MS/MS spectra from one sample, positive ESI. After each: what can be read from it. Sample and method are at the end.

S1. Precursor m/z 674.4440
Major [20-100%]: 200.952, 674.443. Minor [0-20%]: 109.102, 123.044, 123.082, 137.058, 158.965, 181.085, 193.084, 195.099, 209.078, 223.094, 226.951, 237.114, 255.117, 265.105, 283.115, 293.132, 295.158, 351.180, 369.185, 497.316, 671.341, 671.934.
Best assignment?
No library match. No formula scored well. Small ions: 123.082 C8H11O+, 109.102 C8H13+. RT 8.2 min.

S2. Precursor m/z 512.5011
Major [20-100%]: 123.042, 256.262 [C16H34NO+], 283.261 [C18H35O2+], 512.502 [C32H66NO3+ precursor]. Minor [0-20%]: 102.093 [C5H12NO+], 121.062, 123.080 [C8H11O+], 137.056, 181.084, 184.886, 193.081, 197.077, 207.100, 209.077, 223.094, 228.231 [C14H30NO+], 237.106, 251.123, 253.102, 253.140, 255.114, 257.266, 263.124, 267.125, 274.274 [C16H36NO2+], 284.265, 311.292, 509.258.
What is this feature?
Best ion formula, uncertain: C32H66NO3+. This scan alone may not settle the call. RT 9.2 min.

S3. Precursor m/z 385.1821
Major [20-100%]: 121.062 [C6H10NaO+], 123.041, 179.067 [C8H12NaO3+], 181.083, 183.061, 197.077, 255.118, 383.200. Minor [0-20%]: 125.019, 135.076, 137.057, 149.055, 163.073 [C8H12NaO2+], 165.054, 179.105 [C9H16NaO2+], 193.083 [C9H14NaO3+], 195.098, 209.076, 221.112, 225.071, 237.107, 251.123, 253.108, 253.140 [C12H22NaO4+], 256.122, 309.165 [C15H26NaO5+], 311.148, 385.184 [C17H30NaO8+ precursor].
What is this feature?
Best ion formula, uncertain: C17H30NaO8+. RT 10.8 min.

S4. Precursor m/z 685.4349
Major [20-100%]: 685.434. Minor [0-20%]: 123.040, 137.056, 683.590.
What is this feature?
Composition C42H63NaO4P+; not identified further. Another ion of the same compound would help confirm this. RT 11.0 min.

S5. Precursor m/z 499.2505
Major [20-100%]: 90.977, 123.041, 137.057, 158.963, 179.067 [C8H12NaO3+], 181.084, 183.062 [C7H12NaO4+], 193.081, 195.096, 197.078, 209.077, 226.950, 235.130 [C12H20NaO3+], 237.110, 251.123, 253.105, 255.119, 267.120 [C12H20NaO5+], 295.151 [C14H24NaO5+]. Minor [0-20%]: 163.071, 177.086, 223.095, 253.142 [C12H22NaO4+], 265.102, 309.164, 496.333, 496.827, 499.253 [C23H40NaO10+ precursor].
What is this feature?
Best ion formula, uncertain: C23H40NaO10+. This scan alone may not settle the call. RT 11.3 min.

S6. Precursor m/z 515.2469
Major [20-100%]: 123.041, 137.057, 179.067, 181.082, 183.063, 193.084, 195.098, 197.078, 209.079, 235.131, 237.111, 251.124, 255.120, 256.263, 267.121, 269.137, 283.260 [C14H31N6+], 311.144, 512.504, 513.267. Minor [0-20%]: 121.063, 177.086, 179.104, 211.092, 221.116, 223.093, 513.503, 515.246 [C21H35N6O9+ precursor].
Annotation?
Best ion formula, uncertain: C21H35N6O9+. The call may need more than this one scan. RT 11.7 min.

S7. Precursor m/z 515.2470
Major [20-100%]: 121.062 [C3H9N2O3+], 123.041, 137.057, 179.066 [C5H11N2O5+], 181.084, 193.085 [C7H9N6O+], 195.098, 197.077, 209.079, 211.093, 221.115, 223.095 [C8H11N6O2+], 237.109, 251.123 [C9H19N2O6+], 253.103, 255.120, 256.263, 267.122, 283.263, 295.150, 311.146, 512.505. Minor [0-20%]: 183.063, 235.130, 269.135, 271.112, 313.162, 513.287.
What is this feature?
Best ion formula, uncertain: C21H35N6O9+. The call may need more than this one scan. RT 11.7 min.

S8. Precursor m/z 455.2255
Major [20-100%]: 123.041, 137.056, 177.088 [C9H14NaO2+], 179.069 [C8H12NaO3+], 181.084, 183.064, 193.082 [C9H14NaO3+], 195.099, 209.077, 211.093 [C9H16NaO4+], 237.110, 239.089 [C10H16NaO5+], 251.124 [C12H20NaO4+], 255.121 [C11H20NaO5+], 267.119 [C12H20NaO5+], 453.206, 455.223 [C21H36NaO9+ precursor]. Minor [0-20%]: 163.072 [C8H12NaO2+], 165.051, 197.078, 207.100 [C10H16NaO3+], 221.113, 223.093 [C10H16NaO4+], 253.107, 265.105 [C12H18NaO5+], 295.148, 325.162 [C15H26NaO6+], 453.244.
Best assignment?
Ion C21H36NaO9+, likely [M+Na]+ of C21H36O9; structure open. This scan alone may not settle the call. RT 11.8 min.

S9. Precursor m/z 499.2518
Major [20-100%]: 123.041, 137.057, 158.964, 177.089 [C9H14NaO2+], 179.067, 181.082, 183.062 [C7H12NaO4+], 193.082, 195.099, 197.079, 209.077, 223.094 [C10H16NaO4+], 235.129, 237.110, 251.123, 255.120 [C11H20NaO5+], 267.118 [C21H15+], 295.150 [C14H24NaO5+], 311.145 [C14H24NaO6+], 499.253 [C23H40NaO10+ precursor]. Minor [0-20%]: 211.092, 221.116, 226.952, 251.090, 253.106, 253.141 [C12H22NaO4+], 367.172 [C17H28NaO7+], 497.265.
What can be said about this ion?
Best ion formula, uncertain: C23H40NaO10+. This scan alone may not settle the call. RT 11.9 min.

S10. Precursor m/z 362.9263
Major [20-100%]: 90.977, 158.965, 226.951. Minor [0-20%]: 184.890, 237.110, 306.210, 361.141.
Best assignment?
Likely inorganic or metal-containing ion. RT 12.2 min.

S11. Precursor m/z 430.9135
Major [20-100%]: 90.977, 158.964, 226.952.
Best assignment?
Likely inorganic or metal-containing ion. RT 12.2 min.

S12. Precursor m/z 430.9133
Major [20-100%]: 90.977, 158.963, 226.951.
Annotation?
Likely inorganic or metal-containing ion. RT 12.3 min.

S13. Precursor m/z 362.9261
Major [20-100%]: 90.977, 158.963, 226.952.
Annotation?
Likely salt cluster ion: C5H5O10Na6+. RT 12.3 min.

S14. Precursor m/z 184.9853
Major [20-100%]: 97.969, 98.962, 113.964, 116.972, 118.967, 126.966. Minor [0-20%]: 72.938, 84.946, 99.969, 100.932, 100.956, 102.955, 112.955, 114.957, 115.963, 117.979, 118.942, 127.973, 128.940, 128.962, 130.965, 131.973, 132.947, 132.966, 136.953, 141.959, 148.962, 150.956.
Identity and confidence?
Likely inorganic or metal-containing ion. RT 12.4 min.

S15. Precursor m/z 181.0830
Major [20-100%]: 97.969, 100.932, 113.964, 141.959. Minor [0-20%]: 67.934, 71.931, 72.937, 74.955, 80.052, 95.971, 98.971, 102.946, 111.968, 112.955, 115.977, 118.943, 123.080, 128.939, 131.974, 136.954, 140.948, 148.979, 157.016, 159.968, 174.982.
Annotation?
Likely inorganic or metal-containing ion. RT 12.5 min.

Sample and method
Organism: Mus musculus
MS platform: maXis
Preparation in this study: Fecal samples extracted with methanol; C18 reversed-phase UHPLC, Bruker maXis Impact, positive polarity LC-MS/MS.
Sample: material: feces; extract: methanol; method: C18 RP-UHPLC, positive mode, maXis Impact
Data set: SEED Mouse Fecal
Tags: mouse, fecal, SEED
